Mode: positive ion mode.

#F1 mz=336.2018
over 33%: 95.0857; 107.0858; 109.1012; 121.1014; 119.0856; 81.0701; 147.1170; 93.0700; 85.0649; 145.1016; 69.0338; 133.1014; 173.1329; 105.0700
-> Ion C15H30NO7+, likely [M+NH4]+ of C15H26O7; structure open. This scan alone may not settle the call. It comes off at 2.7 min.
Fragment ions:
  m/z 119.0856 C9H11+
  m/z 109.1012 C8H13+
  m/z 107.0858 C8H11+
  m/z 105.0700 C8H9+
  m/z 95.0857 C7H11+
  m/z 93.0700 C7H9+
  m/z 85.0649 C5H9O+
  m/z 81.0701 C6H9+
  m/z 69.0338 C4H5O+

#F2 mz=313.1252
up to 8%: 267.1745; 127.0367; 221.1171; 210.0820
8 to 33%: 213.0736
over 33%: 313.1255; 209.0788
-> Tentatively COC(=O)CC(C)OC(=O)CC(C)OC(=O)CC(C)O (C13H22O7, [M+Na]+). It comes off at 2.7 min.
Structure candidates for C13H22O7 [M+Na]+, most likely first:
  COC(=O)CC(C)OC(=O)CC(C)OC(=O)CC(C)O, p=0.57
  not listed, p=0.43
Fragment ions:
  m/z 313.1255 C13H22NaO7+ (precursor)
  m/z 221.1171 C13H17O3+ loss of H5NaO4
  m/z 213.0736 C8H14NaO5+
  m/z 209.0788 C9H14NaO4+
  m/z 127.0367 C4H8NaO3+

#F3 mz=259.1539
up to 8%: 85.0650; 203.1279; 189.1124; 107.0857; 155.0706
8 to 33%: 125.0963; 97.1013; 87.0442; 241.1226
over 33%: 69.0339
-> Best ion formula, uncertain: C13H23O5+. It comes off at 2.7 min.
Structure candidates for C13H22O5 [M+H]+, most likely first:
  8-acetyl homononactic acid, CCC(CC1CCC(C(C)C(=O)O)O1)OC(C)=O, p=0.14
  C=C(C)C(=O)OCC(CO)(CO)C(C)CCC=O, p=0.04
  not listed, p=0.82
Fragment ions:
  m/z 203.1279 C10H19O4+ loss of C3H4O
  m/z 189.1124 C9H17O4+ loss of C4H6O
  m/z 155.0706 C8H11O3+
  m/z 125.0963 C8H13O+
  m/z 107.0857 C8H11+
  m/z 97.1013 C7H13+
  m/z 87.0442 C4H7O2+
  m/z 85.0650 C5H9O+
  m/z 69.0339 C4H5O+

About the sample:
Source given for the study: environmental samples
Instrument: Q Exactive
Preparation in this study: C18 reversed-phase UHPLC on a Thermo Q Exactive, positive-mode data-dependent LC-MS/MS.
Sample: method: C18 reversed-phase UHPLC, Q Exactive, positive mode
Project: EMP 500 Metabolomics
